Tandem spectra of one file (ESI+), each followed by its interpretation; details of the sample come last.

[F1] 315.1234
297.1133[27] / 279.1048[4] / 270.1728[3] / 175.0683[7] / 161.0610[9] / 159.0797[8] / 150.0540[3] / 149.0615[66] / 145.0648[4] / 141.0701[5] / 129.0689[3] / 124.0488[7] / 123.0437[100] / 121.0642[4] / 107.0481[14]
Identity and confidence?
Tentative composition C18H19O5+. This scan alone may not settle the call. (p = 0.77). Retention time: 2.9 min.
Structure candidates for C18H18O5 [M+H]+, most likely first: 5-Hydroxyenterolactone, O=C1OCC(Cc2cccc(O)c2)C1Cc1cc(O)cc(O)c1: 0.11 | 6-Hydroxyenterolactone, O=C1OCC(Cc2cccc(O)c2)C1Cc1cc(O)ccc1O: 0.06 | 6'-Hydroxyenterolactone, O=C1OCC(Cc2cc(O)ccc2O)C1Cc1cccc(O)c1: 0.04 | 2-Hydroxyenterolactone, O=C1OCC(Cc2cccc(O)c2)C1Cc1cccc(O)c1O: 0.03 | 4'-Hydroxyenterolactone, O=C1OCC(Cc2ccc(O)c(O)c2)C1Cc1cccc(O)c1: 0.03 | not listed: 0.73
Fragment ions: 297.1133: C18H17O4+ (loss of H2O) | 159.0797: C11H11O+ | 141.0701: C11H9+ | 123.0437: C7H7O2+ | 121.0642: C8H9O+

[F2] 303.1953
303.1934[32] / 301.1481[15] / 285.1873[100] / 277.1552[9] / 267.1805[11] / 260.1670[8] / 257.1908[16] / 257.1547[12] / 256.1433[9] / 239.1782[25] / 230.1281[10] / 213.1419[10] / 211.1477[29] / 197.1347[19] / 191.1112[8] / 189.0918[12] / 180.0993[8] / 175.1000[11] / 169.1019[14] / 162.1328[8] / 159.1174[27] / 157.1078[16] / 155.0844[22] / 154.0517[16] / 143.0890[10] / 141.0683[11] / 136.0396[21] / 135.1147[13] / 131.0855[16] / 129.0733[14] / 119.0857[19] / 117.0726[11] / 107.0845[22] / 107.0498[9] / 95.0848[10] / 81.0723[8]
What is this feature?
The ion is C19H27O3+. Retention time: 2.7 min.

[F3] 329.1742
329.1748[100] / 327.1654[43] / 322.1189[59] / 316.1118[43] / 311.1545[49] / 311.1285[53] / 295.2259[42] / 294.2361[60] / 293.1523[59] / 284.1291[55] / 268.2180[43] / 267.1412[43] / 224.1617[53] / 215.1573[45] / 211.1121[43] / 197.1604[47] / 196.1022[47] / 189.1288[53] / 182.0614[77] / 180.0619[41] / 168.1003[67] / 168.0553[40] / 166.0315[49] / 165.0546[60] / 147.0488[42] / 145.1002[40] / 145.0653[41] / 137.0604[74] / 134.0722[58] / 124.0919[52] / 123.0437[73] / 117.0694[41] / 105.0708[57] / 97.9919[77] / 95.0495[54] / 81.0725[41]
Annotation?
Tentative composition C20H25O4+. Some main peaks are unassigned, so the spectrum may be mixed. Retention time: 2.8 min.

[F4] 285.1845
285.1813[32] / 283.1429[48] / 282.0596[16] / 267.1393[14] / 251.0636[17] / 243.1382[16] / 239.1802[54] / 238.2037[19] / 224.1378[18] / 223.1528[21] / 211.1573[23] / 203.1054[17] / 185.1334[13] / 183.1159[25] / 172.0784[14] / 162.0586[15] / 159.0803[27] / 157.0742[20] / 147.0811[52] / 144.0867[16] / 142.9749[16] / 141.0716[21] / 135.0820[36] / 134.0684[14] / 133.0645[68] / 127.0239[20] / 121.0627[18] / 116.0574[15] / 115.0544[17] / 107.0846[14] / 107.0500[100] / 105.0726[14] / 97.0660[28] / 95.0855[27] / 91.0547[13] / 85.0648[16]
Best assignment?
The ion is C19H25O2+. Retention time: 2.8 min.

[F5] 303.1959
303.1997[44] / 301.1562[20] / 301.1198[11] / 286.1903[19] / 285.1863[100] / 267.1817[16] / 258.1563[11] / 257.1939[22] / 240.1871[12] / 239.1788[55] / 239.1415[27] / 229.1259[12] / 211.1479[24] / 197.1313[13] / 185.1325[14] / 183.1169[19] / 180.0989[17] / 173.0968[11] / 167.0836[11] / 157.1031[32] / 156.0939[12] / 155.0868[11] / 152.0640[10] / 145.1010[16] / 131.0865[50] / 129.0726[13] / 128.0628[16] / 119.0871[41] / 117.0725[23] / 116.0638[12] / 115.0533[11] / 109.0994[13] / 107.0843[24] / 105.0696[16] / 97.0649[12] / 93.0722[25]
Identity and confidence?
The ion is C19H27O3+. Retention time: 2.7 min.

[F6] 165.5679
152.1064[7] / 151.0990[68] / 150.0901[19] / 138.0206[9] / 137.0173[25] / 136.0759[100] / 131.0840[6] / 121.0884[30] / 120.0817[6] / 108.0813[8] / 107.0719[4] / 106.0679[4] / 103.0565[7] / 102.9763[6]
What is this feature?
No formula scored well. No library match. Retention time: 2.7 min.

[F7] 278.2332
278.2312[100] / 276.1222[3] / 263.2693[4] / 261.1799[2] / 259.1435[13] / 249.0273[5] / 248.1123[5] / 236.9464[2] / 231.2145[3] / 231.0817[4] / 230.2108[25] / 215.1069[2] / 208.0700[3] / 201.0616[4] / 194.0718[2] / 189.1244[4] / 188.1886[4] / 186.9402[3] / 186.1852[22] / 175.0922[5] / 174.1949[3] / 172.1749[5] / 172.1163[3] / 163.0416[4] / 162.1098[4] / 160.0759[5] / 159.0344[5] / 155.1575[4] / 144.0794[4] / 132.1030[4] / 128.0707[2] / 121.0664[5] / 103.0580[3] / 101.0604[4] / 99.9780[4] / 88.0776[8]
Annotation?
The ion is C14H32NO4+. This scan alone may not settle the call. Retention time: 2.8 min.

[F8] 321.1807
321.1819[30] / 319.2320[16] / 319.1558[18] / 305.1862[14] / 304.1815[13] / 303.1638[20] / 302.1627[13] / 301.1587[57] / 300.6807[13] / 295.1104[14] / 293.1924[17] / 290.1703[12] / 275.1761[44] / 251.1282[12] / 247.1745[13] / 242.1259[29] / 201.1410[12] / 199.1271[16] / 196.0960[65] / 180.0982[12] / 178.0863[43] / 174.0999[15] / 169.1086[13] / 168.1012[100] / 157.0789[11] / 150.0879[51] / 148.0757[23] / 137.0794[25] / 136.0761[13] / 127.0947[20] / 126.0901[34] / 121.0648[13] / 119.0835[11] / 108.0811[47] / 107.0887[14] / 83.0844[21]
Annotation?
C17H25N2O4+; most likely C17H24N2O4 as [M+H]+. No structure assigned. (p = 0.80). Retention time: 2.7 min.
Fragment ions: 321.1819: C17H25N2O4+ (precursor) | 275.1761: C16H23N2O2+ (loss of CH2O2) | 251.1282: C14H19O4+ (loss of C3H6N2) | 242.1259: C11H18N2O4+• | 196.0960: C10H14NO3+ | 178.0863: C10H12NO2+ | 168.1012: C9H14NO2+ | 148.0757: C9H10NO+ | 136.0761: C8H10NO+ | 121.0648: C8H9O+ | 108.0811: C7H10N+

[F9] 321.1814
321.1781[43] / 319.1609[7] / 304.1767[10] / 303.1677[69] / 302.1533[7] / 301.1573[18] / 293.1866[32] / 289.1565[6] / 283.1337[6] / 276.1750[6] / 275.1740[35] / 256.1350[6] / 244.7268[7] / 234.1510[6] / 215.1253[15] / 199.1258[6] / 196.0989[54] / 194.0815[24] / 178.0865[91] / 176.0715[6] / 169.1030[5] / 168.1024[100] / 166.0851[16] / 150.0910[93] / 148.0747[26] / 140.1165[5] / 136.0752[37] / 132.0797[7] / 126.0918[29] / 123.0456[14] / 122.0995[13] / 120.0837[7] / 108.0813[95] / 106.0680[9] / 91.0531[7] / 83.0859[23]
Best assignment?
C17H25N2O4+; most likely C17H24N2O4 as [M+H]+. No structure assigned. (p = 0.88). Retention time: 2.7 min.
Fragment ions: 321.1781: C17H25N2O4+ (precursor) | 293.1866: C16H25N2O3+ (loss of CO) | 194.0815: C10H12NO3+ | 178.0865: C10H12NO2+ | 176.0715: C10H10NO2+ | 168.1024: C9H14NO2+ | 150.0910: C9H12NO+ | 136.0752: C8H10NO+ | 126.0918: C7H12NO+ | 108.0813: C7H10N+ | 83.0859: C6H11+

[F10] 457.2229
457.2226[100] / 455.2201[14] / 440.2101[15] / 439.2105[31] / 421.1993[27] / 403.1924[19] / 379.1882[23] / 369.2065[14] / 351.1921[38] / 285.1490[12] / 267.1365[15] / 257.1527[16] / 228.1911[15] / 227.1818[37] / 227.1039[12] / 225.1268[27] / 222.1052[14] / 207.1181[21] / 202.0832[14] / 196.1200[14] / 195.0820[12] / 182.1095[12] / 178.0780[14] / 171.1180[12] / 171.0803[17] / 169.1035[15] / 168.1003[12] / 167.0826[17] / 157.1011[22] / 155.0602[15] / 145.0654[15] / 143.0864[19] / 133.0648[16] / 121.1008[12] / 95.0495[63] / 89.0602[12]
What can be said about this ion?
Tentative composition C26H33O7+. Retention time: 2.8 min.

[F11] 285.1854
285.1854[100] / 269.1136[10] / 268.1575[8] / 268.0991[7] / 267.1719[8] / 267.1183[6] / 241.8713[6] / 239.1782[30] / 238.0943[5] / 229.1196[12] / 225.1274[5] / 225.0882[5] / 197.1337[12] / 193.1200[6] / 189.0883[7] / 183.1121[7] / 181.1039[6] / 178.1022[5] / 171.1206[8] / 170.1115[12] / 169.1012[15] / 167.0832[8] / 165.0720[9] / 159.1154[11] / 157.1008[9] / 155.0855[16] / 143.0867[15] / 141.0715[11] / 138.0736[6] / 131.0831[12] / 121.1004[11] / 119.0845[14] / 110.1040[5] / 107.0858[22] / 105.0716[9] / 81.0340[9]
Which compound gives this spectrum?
The ion is C19H25O2+. Retention time: 2.7 min.

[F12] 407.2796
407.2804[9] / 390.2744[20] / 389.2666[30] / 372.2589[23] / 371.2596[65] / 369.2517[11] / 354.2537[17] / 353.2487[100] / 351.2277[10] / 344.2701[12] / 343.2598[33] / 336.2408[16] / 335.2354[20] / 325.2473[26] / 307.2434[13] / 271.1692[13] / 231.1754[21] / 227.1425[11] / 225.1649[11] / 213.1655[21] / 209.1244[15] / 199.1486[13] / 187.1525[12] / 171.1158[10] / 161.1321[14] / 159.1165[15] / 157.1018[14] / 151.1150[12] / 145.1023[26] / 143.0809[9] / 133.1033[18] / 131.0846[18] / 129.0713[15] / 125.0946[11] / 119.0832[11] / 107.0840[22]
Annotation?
The ion is C24H39O5+. Retention time: 2.8 min.

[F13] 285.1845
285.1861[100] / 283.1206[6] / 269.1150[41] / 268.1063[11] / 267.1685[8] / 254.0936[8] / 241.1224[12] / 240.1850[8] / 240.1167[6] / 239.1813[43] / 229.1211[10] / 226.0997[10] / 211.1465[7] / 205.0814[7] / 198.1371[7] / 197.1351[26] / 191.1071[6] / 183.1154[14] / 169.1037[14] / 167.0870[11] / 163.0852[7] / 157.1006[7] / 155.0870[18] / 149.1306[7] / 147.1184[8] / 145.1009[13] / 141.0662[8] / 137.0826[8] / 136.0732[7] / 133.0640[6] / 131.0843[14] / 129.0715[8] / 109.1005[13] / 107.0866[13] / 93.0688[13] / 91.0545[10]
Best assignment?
Tentative composition C19H25O2+. Retention time: 2.7 min.

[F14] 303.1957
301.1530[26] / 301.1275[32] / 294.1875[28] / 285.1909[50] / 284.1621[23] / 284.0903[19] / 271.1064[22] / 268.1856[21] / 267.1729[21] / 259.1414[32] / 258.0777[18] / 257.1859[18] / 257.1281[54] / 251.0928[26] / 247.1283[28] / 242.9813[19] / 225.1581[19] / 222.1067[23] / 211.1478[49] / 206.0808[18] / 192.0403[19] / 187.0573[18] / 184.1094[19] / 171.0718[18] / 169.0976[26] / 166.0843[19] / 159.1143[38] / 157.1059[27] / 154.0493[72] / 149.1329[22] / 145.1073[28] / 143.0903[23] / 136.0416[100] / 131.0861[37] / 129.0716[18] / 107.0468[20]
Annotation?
Low-mass fragments fit 149.1329 C11H17+, 131.0861 C10H11+. No formula scored well. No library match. Retention time: 2.7 min.

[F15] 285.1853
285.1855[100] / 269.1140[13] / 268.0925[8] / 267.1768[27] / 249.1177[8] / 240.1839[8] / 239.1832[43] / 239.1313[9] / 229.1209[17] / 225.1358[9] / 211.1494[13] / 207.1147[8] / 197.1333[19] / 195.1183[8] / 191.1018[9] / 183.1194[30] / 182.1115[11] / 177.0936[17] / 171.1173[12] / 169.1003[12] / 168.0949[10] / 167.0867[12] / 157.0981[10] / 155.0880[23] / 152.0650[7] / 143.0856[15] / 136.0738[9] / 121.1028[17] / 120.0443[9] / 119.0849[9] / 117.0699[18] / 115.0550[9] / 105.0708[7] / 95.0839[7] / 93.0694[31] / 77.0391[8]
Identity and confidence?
The ion is C19H25O2+. Retention time: 2.7 min.

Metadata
Species: Homo sapiens
Acquired on: maXis
Preparation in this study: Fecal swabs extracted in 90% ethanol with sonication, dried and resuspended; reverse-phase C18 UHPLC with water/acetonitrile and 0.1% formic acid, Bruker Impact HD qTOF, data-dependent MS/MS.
Material: feces (swab extract)
Extract: 90% ethanol
Project: AMG 500 09202016
